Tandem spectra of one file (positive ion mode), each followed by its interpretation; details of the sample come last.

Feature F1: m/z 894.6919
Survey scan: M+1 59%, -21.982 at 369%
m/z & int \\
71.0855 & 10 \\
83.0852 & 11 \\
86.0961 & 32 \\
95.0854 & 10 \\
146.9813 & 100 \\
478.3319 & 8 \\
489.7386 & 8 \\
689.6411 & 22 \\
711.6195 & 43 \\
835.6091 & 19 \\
Ion C50H98NNaO8P+, likely [M+Na]+ of C50H98NO8P; structure open. Eluted at 15.6 min.
Fragment ions: 146.9813: C2H5NaO4P+ | 95.0854: C7H11+ | 86.0961: C5H12N+ | 83.0852: C6H11+ | 71.0855: C5H11+

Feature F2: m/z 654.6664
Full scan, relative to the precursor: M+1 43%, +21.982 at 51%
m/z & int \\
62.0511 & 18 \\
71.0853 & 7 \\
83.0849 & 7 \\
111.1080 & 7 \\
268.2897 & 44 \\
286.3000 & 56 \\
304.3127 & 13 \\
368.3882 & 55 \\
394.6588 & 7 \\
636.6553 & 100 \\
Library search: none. No confident formula. Losses from the precursor: H2O to 636.6553. By mass alone: 83.0849 C6H11+, 71.0853 C5H11+. Eluted at 15.7 min.

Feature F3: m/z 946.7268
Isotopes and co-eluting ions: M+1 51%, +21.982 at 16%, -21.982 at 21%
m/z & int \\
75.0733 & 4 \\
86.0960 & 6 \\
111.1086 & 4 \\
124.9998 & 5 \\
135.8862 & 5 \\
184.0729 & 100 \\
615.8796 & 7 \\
Ion C56H101NO8P+, likely [M+H]+ of C56H100NO8P; structure open. Eluted at 15.8 min.
Fragment ions: 184.0729: C5H15NO4P+ | 124.9998: C2H6O4P+ | 86.0960: C5H12N+

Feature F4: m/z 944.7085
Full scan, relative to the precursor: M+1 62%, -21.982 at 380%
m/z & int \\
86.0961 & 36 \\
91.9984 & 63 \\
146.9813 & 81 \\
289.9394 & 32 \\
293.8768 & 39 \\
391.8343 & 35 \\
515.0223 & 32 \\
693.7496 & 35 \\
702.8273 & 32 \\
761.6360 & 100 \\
Probably PC 46:4, C54H100NO8P, as [M+Na]+. Another ion of the same compound would help confirm this. Eluted at 15.9 min.
Fragment ions: 146.9813: C2H5NaO4P+ | 91.9984: CH2NO4+ | 86.0961: C5H12N+

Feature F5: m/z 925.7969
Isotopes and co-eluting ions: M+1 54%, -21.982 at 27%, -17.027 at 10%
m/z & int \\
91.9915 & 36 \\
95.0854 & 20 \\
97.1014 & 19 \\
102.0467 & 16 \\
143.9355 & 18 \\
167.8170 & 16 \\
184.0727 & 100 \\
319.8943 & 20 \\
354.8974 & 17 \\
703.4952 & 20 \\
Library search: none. No confident formula. By mass alone: 97.1014 C7H13+, 95.0854 C7H11+. Eluted at 16.1 min.

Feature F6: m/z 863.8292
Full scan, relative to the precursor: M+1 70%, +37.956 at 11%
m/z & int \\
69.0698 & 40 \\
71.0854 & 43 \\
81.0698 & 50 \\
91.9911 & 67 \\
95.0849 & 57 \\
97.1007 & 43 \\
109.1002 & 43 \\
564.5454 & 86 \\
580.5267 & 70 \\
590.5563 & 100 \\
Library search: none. No confident formula. By mass alone: 97.1007 C7H13+, 95.0849 C7H11+, 81.0698 C6H9+, 71.0854 C5H11+, 69.0698 C5H9+. Eluted at 16.1 min.

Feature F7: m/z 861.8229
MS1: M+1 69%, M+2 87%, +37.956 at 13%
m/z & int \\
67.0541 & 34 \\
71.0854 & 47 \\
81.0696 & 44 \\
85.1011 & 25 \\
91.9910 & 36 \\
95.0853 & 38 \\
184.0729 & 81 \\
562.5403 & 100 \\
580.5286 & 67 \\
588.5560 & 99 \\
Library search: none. No confident formula. By mass alone: 95.0853 C7H11+, 85.1011 C6H13+, 81.0696 C6H9+, 71.0854 C5H11+, 67.0541 C5H7+. Eluted at 16.1 min.

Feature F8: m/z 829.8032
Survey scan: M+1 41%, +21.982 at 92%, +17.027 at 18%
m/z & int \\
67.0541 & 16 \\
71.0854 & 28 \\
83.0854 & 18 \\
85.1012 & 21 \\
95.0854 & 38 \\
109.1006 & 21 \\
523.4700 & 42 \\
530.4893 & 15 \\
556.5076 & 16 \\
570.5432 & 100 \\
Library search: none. No confident formula. By mass alone: 109.1006 C8H13+, 95.0854 C7H11+, 85.1012 C6H13+, 83.0854 C6H11+, 71.0854 C5H11+, 67.0541 C5H7+. Eluted at 16.3 min.

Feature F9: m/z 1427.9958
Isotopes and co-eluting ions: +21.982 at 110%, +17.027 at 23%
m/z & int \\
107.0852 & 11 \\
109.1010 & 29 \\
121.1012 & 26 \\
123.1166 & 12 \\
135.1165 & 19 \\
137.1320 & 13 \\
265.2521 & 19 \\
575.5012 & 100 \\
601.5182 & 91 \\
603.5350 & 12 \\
Composition C79H145O17P2+; not identified further. Some main peaks are unassigned, so the spectrum may be mixed. Eluted at 16.4 min.

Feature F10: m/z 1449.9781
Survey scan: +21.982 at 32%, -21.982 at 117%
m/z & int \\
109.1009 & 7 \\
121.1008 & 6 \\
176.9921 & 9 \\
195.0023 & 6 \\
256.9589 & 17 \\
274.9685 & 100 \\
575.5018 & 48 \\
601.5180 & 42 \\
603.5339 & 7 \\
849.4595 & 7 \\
Best ion formula, uncertain: C79H144NaO17P2+. Eluted at 16.4 min.
Fragment ions: 274.9685: C3H10NaO9P2+ | 256.9589: C3H8NaO8P2+ | 195.0023: C3H9NaO6P+ | 176.9921: C3H7NaO5P+ | 121.1008: C9H13+ | 109.1009: C8H13+

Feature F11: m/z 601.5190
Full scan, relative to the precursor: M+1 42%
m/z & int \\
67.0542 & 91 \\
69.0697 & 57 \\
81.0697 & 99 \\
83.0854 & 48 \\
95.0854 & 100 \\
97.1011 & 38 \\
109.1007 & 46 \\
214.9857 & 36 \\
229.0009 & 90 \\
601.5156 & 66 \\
Ion C39H69O4+, likely [M+H-H2O]+ of C39H70O5; structure open. Eluted at 16.4 min.
Fragment ions: 601.5156: C39H69O4+ (precursor) | 109.1007: C8H13+ | 97.1011: C7H13+ | 95.0854: C7H11+ | 83.0854: C6H11+ | 81.0697: C6H9+ | 69.0697: C5H9+ | 67.0542: C5H7+

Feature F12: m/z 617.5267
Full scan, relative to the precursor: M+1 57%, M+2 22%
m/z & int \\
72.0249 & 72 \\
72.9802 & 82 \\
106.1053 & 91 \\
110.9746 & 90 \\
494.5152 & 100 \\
Reads as inorganic or metal-containing ion. Eluted at 16.4 min.

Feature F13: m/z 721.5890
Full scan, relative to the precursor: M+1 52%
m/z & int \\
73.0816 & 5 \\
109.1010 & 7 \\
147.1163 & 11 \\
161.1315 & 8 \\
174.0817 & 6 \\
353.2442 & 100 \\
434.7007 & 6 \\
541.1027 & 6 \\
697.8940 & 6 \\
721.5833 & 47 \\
A weak lead: CE 22:5, C49H78O2, [M+Na]+. Another ion of the same compound would help confirm this. Eluted at 16.4 min.
Fragment ions: 721.5833: C49H78NaO2+ (precursor) | 353.2442: C22H34NaO2+ | 161.1315: C12H17+ | 147.1163: C11H15+ | 109.1010: C8H13+

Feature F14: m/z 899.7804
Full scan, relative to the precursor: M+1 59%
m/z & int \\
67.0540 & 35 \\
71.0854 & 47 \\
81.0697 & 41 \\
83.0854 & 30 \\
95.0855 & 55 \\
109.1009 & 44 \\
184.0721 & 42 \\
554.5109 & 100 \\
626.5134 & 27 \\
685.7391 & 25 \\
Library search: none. No confident formula. By mass alone: 109.1009 C8H13+, 95.0855 C7H11+, 83.0854 C6H11+, 81.0697 C6H9+, 71.0854 C5H11+, 67.0540 C5H7+. Eluted at 16.6 min.

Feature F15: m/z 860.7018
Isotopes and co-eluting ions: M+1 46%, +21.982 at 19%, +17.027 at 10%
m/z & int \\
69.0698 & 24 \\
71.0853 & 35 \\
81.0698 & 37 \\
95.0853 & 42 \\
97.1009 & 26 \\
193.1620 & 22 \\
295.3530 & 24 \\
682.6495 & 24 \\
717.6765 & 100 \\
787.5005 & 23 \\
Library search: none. No confident formula. By mass alone: 97.1009 C7H13+, 95.0853 C7H11+, 81.0698 C6H9+, 71.0853 C5H11+, 69.0698 C5H9+. Eluted at 16.6 min.

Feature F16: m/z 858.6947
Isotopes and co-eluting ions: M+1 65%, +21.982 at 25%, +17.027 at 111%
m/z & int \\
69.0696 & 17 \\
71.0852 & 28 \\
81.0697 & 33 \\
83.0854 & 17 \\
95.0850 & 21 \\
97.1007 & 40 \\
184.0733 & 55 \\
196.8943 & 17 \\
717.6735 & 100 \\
Best ion formula, uncertain: C49H97NO8P+. Eluted at 16.6 min.
Fragment ions: 717.6735: C47H89O4+ loss of C2H8NO4P | 184.0733: C5H15NO4P+ | 97.1007: C7H13+ | 95.0850: C7H11+ | 83.0854: C6H11+ | 81.0697: C6H9+ | 71.0852: C5H11+ | 69.0696: C5H9+

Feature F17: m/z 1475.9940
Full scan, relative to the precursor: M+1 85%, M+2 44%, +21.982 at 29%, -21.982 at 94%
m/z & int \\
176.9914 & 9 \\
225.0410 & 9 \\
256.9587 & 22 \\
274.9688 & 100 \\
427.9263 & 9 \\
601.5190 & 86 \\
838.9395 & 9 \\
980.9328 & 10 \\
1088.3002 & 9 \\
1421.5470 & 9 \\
Best ion formula, uncertain: C81H146NaO17P2+. Eluted at 16.7 min.
Fragment ions: 274.9688: C3H10NaO9P2+ | 256.9587: C3H8NaO8P2+ | 225.0410: C5H16NaO4P2+ | 176.9914: C3H7NaO5P+

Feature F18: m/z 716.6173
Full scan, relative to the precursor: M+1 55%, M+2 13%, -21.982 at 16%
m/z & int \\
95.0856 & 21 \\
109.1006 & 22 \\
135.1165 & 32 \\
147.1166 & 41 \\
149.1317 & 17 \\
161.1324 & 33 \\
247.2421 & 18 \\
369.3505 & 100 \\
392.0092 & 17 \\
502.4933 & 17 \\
Best ion formula, uncertain: C45H82NO5+. Eluted at 16.7 min.
Fragment ions: 369.3505: C27H45+ | 247.2421: C18H31+ | 161.1324: C12H17+ | 149.1317: C11H17+ | 147.1166: C11H15+ | 135.1165: C10H15+ | 109.1006: C8H13+ | 95.0856: C7H11+

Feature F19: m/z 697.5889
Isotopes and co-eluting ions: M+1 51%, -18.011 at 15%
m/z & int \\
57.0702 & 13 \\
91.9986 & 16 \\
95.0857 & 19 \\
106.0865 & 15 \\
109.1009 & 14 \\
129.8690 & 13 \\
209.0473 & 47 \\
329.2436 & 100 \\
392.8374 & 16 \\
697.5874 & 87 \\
Probably CE 20:3, C47H78O2, as [M+Na]+. Another ion of the same compound would help confirm this. Eluted at 16.9 min.
Fragment ions: 697.5874: C47H78NaO2+ (precursor) | 329.2436: C20H34NaO2+ | 109.1009: C8H13+ | 95.0857: C7H11+ | 57.0702: C4H9+

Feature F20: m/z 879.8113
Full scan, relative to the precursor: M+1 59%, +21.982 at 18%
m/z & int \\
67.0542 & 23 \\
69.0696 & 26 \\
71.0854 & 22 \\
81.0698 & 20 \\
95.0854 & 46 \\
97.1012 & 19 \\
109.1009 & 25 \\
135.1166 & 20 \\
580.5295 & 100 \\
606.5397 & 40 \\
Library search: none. No confident formula. By mass alone: 135.1166 C10H15+, 109.1009 C8H13+, 97.1012 C7H13+, 95.0854 C7H11+, 81.0698 C6H9+, 71.0854 C5H11+, 69.0696 C5H9+, 67.0542 C5H7+. Eluted at 16.9 min.

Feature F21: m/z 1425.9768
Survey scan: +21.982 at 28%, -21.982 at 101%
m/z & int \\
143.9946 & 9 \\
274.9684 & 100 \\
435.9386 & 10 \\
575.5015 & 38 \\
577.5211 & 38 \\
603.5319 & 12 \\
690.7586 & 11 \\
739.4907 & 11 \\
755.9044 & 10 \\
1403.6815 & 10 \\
Composition C77H144NaO17P2+; not identified further. Another ion of the same compound would help confirm this. Some main peaks are unassigned, so the spectrum may be mixed. Eluted at 16.9 min.

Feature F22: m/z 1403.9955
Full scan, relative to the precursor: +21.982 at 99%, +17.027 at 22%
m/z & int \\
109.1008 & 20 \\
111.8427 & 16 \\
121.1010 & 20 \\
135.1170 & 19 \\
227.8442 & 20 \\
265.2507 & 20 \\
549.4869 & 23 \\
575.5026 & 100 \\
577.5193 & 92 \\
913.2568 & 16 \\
Composition C77H145O17P2+; not identified further. Some main peaks are unassigned, so the spectrum may be mixed. Eluted at 16.9 min.

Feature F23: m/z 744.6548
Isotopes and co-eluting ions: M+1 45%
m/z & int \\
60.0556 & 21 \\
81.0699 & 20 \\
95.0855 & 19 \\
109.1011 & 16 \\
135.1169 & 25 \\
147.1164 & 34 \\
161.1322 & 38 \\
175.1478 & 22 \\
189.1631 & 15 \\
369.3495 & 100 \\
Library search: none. No confident formula. By mass alone: 161.1322 C12H17+, 147.1164 C11H15+, 135.1169 C10H15+, 109.1011 C8H13+, 95.0855 C7H11+, 81.0699 C6H9+. Eluted at 17.0 min.

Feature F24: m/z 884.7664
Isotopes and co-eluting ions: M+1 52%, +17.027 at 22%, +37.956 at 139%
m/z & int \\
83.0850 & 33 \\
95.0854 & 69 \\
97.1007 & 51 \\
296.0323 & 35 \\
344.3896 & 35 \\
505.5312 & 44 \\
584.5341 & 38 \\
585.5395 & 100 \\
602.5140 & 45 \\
Best ion formula, uncertain: C56H102NO6+. This scan alone may not settle the call. Eluted at 17.0 min.
Fragment ions: 602.5140: C38H68NO4+ | 97.1007: C7H13+ | 95.0854: C7H11+ | 83.0850: C6H11+

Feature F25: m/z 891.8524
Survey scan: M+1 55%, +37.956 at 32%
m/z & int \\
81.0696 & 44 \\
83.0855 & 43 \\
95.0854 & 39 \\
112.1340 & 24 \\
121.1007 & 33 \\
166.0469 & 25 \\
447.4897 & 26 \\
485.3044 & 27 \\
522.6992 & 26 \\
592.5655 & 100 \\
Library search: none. No confident formula. By mass alone: 121.1007 C9H13+, 95.0854 C7H11+, 83.0855 C6H11+, 81.0696 C6H9+. Eluted at 17.0 min.

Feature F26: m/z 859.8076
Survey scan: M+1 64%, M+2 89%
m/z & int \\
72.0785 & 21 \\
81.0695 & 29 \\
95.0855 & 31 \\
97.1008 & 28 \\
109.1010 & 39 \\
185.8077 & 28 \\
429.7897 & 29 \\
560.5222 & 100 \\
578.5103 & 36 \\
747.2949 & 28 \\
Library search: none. No confident formula. By mass alone: 109.1010 C8H13+, 97.1008 C7H13+, 95.0855 C7H11+, 81.0695 C6H9+. Eluted at 17.2 min.

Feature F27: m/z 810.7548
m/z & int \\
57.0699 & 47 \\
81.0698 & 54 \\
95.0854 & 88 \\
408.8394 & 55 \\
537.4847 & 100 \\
Ion C50H100NO6+, likely [M+NH4]+ of C50H96O6; structure open. The spectrum may be mixed. Eluted at 17.2 min.
Fragment ions: 537.4847: C34H65O4+ | 95.0854: C7H11+ | 81.0698: C6H9+ | 57.0699: C4H9+

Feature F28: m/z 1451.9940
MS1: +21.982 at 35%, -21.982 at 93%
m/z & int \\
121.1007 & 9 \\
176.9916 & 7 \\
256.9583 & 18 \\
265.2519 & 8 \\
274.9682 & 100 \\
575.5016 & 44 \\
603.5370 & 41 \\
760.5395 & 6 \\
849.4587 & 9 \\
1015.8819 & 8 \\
Ion C79H146NaO17P2+, likely [M+Na]+ of C79H146O17P2; structure open. Class: Glycerophospholipids. Eluted at 17.2 min.
Fragment ions: 274.9682: C3H10NaO9P2+ | 265.2519: C18H33O+ | 256.9583: C3H8NaO8P2+ | 176.9916: C3H7NaO5P+ | 121.1007: C9H13+

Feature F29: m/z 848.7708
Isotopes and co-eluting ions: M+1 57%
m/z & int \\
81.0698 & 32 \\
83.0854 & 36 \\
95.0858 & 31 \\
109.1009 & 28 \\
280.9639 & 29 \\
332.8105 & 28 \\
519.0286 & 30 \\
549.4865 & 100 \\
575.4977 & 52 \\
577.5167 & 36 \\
Best ion formula, uncertain: C53H102NO6+. Eluted at 17.2 min.

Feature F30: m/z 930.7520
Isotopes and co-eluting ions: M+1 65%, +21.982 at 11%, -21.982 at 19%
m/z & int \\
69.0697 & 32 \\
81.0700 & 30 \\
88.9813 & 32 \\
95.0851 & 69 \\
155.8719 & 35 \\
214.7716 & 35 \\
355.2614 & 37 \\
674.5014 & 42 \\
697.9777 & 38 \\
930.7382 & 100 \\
Best ion formula, uncertain: C60H100NO6+. Eluted at 17.2 min.

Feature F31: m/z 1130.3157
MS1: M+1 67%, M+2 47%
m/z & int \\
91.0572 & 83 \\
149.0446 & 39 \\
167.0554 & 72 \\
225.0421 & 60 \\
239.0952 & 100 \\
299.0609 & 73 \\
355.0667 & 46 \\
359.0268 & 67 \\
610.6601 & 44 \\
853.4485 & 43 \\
Reads as siloxane background ion. Eluted at 17.3 min.

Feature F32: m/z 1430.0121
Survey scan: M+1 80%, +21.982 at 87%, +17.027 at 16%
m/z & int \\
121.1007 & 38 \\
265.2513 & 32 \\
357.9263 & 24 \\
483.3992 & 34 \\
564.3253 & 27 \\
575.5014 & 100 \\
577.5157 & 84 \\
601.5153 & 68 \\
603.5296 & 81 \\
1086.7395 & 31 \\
Composition C79H147O17P2+; not identified further. This scan alone may not settle the call. Some main peaks are unassigned, so the spectrum may be mixed. Eluted at 17.3 min.

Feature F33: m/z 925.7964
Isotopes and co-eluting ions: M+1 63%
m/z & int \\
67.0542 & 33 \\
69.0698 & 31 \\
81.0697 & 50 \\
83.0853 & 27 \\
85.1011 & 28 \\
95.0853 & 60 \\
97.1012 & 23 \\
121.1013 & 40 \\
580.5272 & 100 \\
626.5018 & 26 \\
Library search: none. No confident formula. By mass alone: 121.1013 C9H13+, 97.1012 C7H13+, 95.0853 C7H11+, 85.1011 C6H13+, 83.0853 C6H11+, 81.0697 C6H9+, 69.0698 C5H9+, 67.0542 C5H7+. Eluted at 17.3 min.

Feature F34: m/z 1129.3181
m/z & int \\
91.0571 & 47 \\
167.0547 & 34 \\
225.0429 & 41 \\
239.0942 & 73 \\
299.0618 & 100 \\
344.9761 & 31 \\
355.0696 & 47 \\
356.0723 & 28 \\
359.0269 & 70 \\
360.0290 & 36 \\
Reads as siloxane background ion. Eluted at 17.4 min.

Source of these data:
Source: Homo sapiens
Acquired on: Thermo Q Exactive Orbitrap
Preparation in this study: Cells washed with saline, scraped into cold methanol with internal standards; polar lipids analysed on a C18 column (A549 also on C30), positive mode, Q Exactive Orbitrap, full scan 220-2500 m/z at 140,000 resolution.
Method: reversed phase C18, positive mode
Genotype: wild type
Treatment: 13C3 serine tracer
Strain: A549
Material: lung cancer cells
Time: 24 hours
Project: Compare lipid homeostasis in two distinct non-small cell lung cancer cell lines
